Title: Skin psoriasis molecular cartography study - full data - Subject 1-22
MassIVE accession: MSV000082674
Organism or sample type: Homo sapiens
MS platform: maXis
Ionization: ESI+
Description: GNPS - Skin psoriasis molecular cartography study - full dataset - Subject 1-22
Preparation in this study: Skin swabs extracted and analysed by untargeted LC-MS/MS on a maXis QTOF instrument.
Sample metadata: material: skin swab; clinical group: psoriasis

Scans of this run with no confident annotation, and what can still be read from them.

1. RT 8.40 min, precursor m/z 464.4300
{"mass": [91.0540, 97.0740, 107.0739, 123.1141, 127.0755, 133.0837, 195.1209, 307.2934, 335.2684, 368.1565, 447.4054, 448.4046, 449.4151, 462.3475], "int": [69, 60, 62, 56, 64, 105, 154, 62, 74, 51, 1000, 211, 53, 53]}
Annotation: Ion C26H58NO5+, likely [M+NH4]+ of C26H54O5; structure open. A better scan would help confirm this.
Assigned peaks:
  447.4054 = C26H55O5+
  127.0755 = C7H11O2+
  91.0540 = C7H7+
Possible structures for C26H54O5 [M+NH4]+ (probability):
  2-[2-[2-(2-octadecoxyethoxy)ethoxy]ethoxy]ethanol, CCCCCCCCCCCCCCCCCCOCCOCCOCCOCCO (31%)
  not listed (69%)

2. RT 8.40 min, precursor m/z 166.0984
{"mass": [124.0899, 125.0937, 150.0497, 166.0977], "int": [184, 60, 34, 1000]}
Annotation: Best ion formula, uncertain: C8H12N3O+. A better scan would help confirm this.

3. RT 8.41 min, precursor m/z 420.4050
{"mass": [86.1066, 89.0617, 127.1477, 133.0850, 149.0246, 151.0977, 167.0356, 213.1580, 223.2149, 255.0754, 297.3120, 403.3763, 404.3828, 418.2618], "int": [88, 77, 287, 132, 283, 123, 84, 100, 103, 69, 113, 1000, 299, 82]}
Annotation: Best ion formula, uncertain: C24H54NO4+.
Assigned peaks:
  403.3763 = C24H51O4+
  127.1477 = C9H19+
Possible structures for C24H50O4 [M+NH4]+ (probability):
  2-[2-(2-octadecoxyethoxy)ethoxy]ethanol, CCCCCCCCCCCCCCCCCCOCCOCCOCCO (24%)
  not listed (76%)

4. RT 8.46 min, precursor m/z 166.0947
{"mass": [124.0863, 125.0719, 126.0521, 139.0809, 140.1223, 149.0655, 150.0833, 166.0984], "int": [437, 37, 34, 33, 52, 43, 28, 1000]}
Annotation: Ranked ion formulas (unconfirmed): C6H13N3NaO+ (47% of fragment height). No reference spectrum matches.

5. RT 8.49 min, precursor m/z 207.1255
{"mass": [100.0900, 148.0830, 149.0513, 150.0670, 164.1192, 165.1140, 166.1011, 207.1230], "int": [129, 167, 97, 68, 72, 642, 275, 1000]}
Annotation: Composition C10H15N4O+; not identified further. A better scan would help confirm this.
Assigned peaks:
  207.1230 = C10H15N4O+ (precursor)
  165.1140 = C8H13N4+
  164.1192 = C9H14N3+
  150.0670 = C7H8N3O+

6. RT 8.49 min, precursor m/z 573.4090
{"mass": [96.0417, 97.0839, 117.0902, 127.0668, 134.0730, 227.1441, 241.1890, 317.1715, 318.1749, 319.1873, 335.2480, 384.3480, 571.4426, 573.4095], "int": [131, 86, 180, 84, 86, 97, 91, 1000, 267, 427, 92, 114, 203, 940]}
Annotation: Ion C33H58NaO6+, likely [M+Na]+ of C33H58O6; structure open. A better scan would help confirm this.
Assigned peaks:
  573.4095 = C33H58NaO6+ (precursor)
  319.1873 = C17H28NaO4+
  317.1715 = C17H26NaO4+
  227.1441 = C16H19O+
  117.0902 = C6H13O2+

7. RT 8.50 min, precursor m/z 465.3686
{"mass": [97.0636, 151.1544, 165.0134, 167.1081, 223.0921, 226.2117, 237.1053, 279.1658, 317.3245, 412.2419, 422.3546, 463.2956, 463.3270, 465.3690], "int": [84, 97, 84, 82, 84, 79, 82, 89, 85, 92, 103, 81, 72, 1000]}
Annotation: Best ion formula, uncertain: C30H50NaO2+. This ion alone may not settle the call.

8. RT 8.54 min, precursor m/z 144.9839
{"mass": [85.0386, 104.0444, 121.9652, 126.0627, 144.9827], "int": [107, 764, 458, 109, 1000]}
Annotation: Best ion formula, uncertain: C5H2N2NaS+. A better scan would help confirm this. Some main peaks are unassigned, so the spectrum may be mixed.

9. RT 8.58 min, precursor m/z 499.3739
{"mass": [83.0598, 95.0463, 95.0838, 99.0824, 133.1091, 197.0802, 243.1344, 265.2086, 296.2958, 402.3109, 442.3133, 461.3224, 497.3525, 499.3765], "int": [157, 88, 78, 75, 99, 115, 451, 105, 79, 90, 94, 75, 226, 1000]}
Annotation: Mass differences fit C8H13NO5 to 296.2958. Fragments with one fitting formula: 83.0598 C4H7N2+. No formula scored well. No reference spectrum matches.

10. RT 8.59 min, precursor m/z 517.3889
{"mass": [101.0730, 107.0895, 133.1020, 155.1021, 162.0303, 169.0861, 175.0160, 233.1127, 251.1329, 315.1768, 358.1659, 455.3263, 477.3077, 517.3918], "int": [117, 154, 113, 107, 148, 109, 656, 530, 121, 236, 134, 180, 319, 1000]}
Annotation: Best ion formula, uncertain: C32H53O5+. A better scan would help confirm this. Some main peaks are unassigned, so the spectrum may be mixed.

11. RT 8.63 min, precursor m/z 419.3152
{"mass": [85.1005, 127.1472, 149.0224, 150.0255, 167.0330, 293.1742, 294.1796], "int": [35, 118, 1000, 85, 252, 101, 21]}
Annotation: [M+H]+ of C26H42O4; probably Diisononyl phthalate, CC(C)CCCCCCOC(=O)c1ccccc1C(=O)OCCCCCCC(C)C or a near isomer. Likely class: Benzene and substituted derivatives.
Assigned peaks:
  293.1742 = C17H25O4+
  167.0330 = C8H7O4+
  149.0224 = C8H5O3+
  127.1472 = C9H19+
Possible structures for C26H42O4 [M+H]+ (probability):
  Diisononyl phthalate, CC(C)CCCCCCOC(=O)c1ccccc1C(=O)OCCCCCCC(C)C (73%)
  Bis(3,5,5-trimethylhexyl) phthalate, CC(CCOC(=O)c1ccccc1C(=O)OCCC(C)CC(C)(C)C)CC(C)(C)C (8%)
  not listed (19%)

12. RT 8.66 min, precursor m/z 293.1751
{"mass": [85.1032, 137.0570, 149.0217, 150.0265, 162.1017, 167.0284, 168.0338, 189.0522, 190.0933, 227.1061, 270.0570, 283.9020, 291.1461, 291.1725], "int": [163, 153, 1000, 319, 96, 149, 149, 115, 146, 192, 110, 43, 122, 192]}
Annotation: Best ion formula, uncertain: C17H25O4+. Some main peaks are unassigned, so the spectrum may be mixed.

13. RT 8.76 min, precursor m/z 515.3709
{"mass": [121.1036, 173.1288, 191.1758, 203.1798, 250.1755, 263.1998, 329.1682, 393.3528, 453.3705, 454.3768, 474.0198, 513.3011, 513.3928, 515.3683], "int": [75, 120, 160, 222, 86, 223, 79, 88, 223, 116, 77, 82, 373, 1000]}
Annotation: Best ion formula, uncertain: C32H51O5+. A better scan would help confirm this.

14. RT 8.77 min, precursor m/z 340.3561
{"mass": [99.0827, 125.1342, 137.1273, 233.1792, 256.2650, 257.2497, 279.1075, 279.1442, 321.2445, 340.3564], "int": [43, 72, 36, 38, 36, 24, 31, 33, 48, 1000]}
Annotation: Best ion formula, uncertain: C22H46NO+. A better scan would help confirm this.

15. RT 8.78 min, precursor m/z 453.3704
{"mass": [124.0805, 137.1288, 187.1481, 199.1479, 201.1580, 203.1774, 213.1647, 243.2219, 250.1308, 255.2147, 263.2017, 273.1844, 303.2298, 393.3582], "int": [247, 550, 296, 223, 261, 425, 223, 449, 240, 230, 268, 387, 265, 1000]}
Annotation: Composition C31H49O2+; not identified further. A better scan would help confirm this.

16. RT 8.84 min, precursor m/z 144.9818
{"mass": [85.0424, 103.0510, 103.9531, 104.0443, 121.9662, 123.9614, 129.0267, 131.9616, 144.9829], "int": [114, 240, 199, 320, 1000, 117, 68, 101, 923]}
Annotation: Best ion formula, uncertain: C5H2N2NaS+. A better scan would help confirm this. Some main peaks are unassigned, so the spectrum may be mixed.

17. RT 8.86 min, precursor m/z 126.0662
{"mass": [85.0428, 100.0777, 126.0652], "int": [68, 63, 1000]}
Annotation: Best ion formula, uncertain: C5H8N3O+. A better scan would help confirm this.

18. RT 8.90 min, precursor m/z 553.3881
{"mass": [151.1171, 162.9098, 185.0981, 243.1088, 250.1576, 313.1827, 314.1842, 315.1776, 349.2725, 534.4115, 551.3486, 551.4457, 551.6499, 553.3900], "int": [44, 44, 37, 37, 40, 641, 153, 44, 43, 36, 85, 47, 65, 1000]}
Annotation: Best ion formula, uncertain: C33H54NaO5+. A better scan would help confirm this.

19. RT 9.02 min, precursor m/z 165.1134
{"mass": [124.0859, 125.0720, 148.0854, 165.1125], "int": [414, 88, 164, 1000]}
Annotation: Best ion formula, uncertain: C8H13N4+. A better scan would help confirm this.
Assigned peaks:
  165.1125 = C8H13N4+ (precursor)
  124.0859 = C6H10N3+

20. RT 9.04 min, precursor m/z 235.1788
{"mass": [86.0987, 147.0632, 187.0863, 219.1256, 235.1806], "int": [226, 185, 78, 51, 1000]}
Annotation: Composition C14H23N2O+; not identified further. A better scan would help confirm this.

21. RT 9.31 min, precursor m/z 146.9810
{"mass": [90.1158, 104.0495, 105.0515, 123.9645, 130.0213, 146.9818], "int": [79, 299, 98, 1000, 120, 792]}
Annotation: Likely inorganic or metal-containing ion.

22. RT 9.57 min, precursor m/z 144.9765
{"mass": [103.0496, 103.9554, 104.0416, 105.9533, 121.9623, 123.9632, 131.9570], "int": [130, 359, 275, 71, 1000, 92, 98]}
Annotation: Likely inorganic or metal-containing ion.

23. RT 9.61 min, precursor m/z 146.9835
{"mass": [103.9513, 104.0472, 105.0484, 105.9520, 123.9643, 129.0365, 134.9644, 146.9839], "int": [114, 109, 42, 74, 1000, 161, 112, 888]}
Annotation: Likely inorganic or metal-containing ion. A better scan would help confirm this.

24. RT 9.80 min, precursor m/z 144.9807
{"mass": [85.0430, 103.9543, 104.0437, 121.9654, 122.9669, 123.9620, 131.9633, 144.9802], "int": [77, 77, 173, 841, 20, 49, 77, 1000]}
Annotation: Best ion formula, uncertain: C2H7ClO3P+. A better scan would help confirm this. Some main peaks are unassigned, so the spectrum may be mixed.

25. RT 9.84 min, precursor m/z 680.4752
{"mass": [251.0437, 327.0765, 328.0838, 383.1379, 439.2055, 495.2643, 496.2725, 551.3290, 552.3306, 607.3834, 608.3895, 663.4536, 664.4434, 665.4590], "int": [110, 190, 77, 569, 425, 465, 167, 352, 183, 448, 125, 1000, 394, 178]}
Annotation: Best ion formula, uncertain: C42H67NO4P+.
Assigned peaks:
  665.4590 = C41H64NO4P+•
  664.4434 = C41H63NO4P+
  663.4536 = C42H64O4P+
  551.3290 = C34H48O4P+
  496.2725 = C30H41O4P+•
  495.2643 = C30H40O4P+
  439.2055 = C26H32O4P+
  383.1379 = C22H24O4P+
  327.0765 = C18H16O4P+

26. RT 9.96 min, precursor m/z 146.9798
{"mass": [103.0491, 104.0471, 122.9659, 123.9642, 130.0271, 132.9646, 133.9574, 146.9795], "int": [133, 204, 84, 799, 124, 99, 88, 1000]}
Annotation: Likely inorganic or metal-containing ion.

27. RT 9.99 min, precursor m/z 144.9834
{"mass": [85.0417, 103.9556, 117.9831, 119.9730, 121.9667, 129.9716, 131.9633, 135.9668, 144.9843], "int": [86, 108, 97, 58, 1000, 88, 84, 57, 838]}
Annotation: Best ion formula, uncertain: C5H2N2NaS+. A better scan would help confirm this.
